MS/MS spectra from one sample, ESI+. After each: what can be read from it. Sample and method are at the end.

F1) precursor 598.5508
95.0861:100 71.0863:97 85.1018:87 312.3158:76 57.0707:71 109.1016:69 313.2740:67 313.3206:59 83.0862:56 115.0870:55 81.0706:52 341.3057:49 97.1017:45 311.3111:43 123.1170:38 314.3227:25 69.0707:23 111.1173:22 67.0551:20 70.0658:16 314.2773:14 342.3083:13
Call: By mass alone: 115.0870 C5H11N2O+, 111.1173 C8H15+, 109.1016 C8H13+, 97.1017 C7H13+, 95.0861 C7H11+, 85.1018 C6H13+, 83.0862 C6H11+, 81.0706 C6H9+, 71.0863 C5H11+, 70.0658 C4H8N+, 69.0707 C5H9+, 67.0551 C5H7+, 57.0707 C4H9+. Often a marker: 70.0658 (proline immonium); isomers are possible. No confident formula. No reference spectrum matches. Observed at 9.4 min.

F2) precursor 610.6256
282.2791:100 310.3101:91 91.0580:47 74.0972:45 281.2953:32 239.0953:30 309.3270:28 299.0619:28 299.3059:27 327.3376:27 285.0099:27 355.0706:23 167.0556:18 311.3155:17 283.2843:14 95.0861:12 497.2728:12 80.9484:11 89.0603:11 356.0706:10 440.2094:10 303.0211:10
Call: Tentative composition C38H80N3O2+. Another ion of the same compound would help confirm this. Confidence 0.86. Observed at 9.6 min.
Assigned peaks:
- 74.0972 C4H12N+
- 95.0861 C7H11+
- 281.2953 C18H37N2+
- 282.2791 C18H36NO+
- 299.3059 C18H39N2O+
- 309.3270 C20H41N2+
- 310.3101 C20H40NO+
- 327.3376 C20H43N2O+

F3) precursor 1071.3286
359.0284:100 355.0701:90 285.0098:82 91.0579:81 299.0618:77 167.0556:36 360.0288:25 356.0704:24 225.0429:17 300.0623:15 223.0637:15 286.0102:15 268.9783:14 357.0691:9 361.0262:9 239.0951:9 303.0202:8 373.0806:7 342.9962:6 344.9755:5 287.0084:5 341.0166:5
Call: Reads as siloxane background ion. Confidence 0.95. Observed at 9.0 min.

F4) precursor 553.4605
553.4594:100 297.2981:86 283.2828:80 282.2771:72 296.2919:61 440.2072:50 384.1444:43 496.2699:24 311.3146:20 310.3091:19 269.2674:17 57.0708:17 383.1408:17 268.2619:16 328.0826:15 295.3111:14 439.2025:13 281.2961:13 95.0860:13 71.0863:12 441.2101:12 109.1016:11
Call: Composition C35H62NaO3+; not identified further. Another ion of the same compound would help confirm this. Much of the strong signal is not assigned to this ion. Observed at 8.8 min.

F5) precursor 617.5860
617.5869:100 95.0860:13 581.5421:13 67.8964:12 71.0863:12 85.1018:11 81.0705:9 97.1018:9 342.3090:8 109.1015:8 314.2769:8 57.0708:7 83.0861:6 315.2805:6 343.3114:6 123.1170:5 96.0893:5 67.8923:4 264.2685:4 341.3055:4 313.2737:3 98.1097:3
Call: Tentative composition C41H77O3+. Observed at 9.3 min.
Assigned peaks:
- 57.0708 C4H9+
- 71.0863 C5H11+
- 81.0705 C6H9+
- 83.0861 C6H11+
- 85.1018 C6H13+
- 95.0860 C7H11+
- 97.1018 C7H13+
- 109.1015 C8H13+
- 313.2737 C19H37O3+
- 341.3055 C21H41O3+
- 617.5869 C41H77O3+ precursor

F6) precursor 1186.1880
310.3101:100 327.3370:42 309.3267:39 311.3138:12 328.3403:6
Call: Tentatively CCCCCCCCCCCCCCCCCC(=O)NCCNC(=O)CCCCCCCCCCCCCCCCC or a related isomer (C38H76N2O2, [2M+H]+). Likely class: Fatty Acyls. Another ion of the same compound would help confirm this. Confidence 0.69. Observed at 9.4 min.
Assigned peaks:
- 309.3267 C20H41N2+
- 327.3370 C20H43N2O+

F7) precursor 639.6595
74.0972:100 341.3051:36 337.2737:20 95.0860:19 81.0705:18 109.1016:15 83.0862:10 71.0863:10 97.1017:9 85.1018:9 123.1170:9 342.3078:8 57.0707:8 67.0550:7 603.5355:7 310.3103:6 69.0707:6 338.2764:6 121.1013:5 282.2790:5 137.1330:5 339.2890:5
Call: By mass alone: 137.1330 C10H17+, 121.1013 C9H13+, 109.1016 C8H13+, 97.1017 C7H13+, 95.0860 C7H11+, 85.1018 C6H13+, 83.0862 C6H11+, 81.0705 C6H9+, 74.0972 C4H12N+, 71.0863 C5H11+, 69.0707 C5H9+, 67.0550 C5H7+, 57.0707 C4H9+. No confident formula. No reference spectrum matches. Observed at 9.0 min.

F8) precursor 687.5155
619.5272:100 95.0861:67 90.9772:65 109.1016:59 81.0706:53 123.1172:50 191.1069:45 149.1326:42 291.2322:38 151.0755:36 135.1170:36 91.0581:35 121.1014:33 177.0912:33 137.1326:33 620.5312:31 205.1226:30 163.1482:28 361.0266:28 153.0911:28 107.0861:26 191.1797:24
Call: By mass alone: 163.1482 C12H19+, 149.1326 C11H17+, 137.1326 C10H17+, 135.1170 C10H15+, 121.1014 C9H13+, 109.1016 C8H13+, 107.0861 C8H11+, 95.0861 C7H11+, 81.0706 C6H9+. No confident formula. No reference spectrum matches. Observed at 9.4 min.

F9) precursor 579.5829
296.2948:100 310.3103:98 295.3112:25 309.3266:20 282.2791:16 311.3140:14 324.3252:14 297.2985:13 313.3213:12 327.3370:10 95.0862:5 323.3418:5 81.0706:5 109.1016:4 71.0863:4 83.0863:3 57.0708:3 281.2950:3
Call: By mass alone: 95.0862 C7H11+. Formula candidates: C37H75N2O2+ (score 0.46, explains 84%). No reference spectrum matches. Observed at 9.1 min.

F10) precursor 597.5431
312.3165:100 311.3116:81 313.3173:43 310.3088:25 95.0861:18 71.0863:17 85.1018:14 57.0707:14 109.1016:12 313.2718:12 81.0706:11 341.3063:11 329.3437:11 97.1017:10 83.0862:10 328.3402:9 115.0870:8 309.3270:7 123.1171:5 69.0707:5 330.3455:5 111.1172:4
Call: Composition C37H73O5+; not identified further. Much of the strong signal is not assigned to this ion. Observed at 9.4 min.

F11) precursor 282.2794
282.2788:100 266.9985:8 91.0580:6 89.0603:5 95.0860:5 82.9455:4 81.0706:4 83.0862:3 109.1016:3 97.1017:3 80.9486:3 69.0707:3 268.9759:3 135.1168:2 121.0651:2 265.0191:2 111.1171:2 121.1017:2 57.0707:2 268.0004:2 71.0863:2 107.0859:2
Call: Composition C18H36NO+; not identified further. Possibly formed in the source. Confidence 0.95. Observed at 9.1 min.
Assigned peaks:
- 57.0707 C4H9+
- 69.0707 C5H9+
- 71.0863 C5H11+
- 81.0706 C6H9+
- 83.0862 C6H11+
- 95.0860 C7H11+
- 97.1017 C7H13+
- 107.0859 C8H11+
- 109.1016 C8H13+
- 111.1171 C8H15+
- 121.1017 C9H13+
- 135.1168 C10H15+
- 282.2788 C18H36NO+ precursor

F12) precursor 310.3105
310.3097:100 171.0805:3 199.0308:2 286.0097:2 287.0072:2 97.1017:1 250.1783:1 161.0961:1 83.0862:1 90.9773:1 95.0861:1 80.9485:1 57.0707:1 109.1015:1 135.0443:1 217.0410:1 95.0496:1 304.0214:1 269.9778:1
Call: By mass alone: 109.1015 C8H13+, 97.1017 C7H13+, 95.0861 C7H11+, 95.0496 C6H7O+, 83.0862 C6H11+, 57.0707 C4H9+. No confident formula. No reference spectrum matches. Observed at 9.3 min.

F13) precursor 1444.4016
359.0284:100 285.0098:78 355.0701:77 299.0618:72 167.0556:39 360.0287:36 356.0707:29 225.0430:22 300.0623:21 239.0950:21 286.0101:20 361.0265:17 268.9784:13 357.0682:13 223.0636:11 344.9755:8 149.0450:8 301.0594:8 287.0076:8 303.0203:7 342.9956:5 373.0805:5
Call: Reads as siloxane background ion. Confidence 0.95. Observed at 9.0 min.

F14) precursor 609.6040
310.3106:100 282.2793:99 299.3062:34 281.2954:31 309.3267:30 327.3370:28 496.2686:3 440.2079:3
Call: Formula candidates: C37H77N4O2+ (score 0.30, explains 90%). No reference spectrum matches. Observed at 8.9 min.

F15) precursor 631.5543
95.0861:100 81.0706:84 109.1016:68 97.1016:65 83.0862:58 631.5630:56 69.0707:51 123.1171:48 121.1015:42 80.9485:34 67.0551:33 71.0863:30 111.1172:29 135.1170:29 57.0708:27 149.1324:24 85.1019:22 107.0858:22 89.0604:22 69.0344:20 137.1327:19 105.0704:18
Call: By mass alone: 149.1324 C11H17+, 137.1327 C10H17+, 135.1170 C10H15+, 121.1015 C9H13+, 111.1172 C8H15+, 109.1016 C8H13+, 107.0858 C8H11+, 105.0704 C8H9+, 97.1016 C7H13+, 95.0861 C7H11+, 89.0604 C4H9O2+, 85.1019 C6H13+, 83.0862 C6H11+, 81.0706 C6H9+, 71.0863 C5H11+, 69.0707 C5H9+, 69.0344 C4H5O+, 67.0551 C5H7+, 57.0708 C4H9+. Often a marker: 89.0604 (polyethylene glycol unit); isomers are possible. Formula candidates: C43H71N2O+ (score 0.09, explains 92%). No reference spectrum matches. Observed at 9.3 min.

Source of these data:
Organism or sample type: Mus musculus
MS platform: Q Exactive Plus
Study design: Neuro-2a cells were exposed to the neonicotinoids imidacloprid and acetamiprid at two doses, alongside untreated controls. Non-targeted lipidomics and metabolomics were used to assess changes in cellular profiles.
Strain: Neuro-2a
Material: cells
Treatment: imidacloprid
Project: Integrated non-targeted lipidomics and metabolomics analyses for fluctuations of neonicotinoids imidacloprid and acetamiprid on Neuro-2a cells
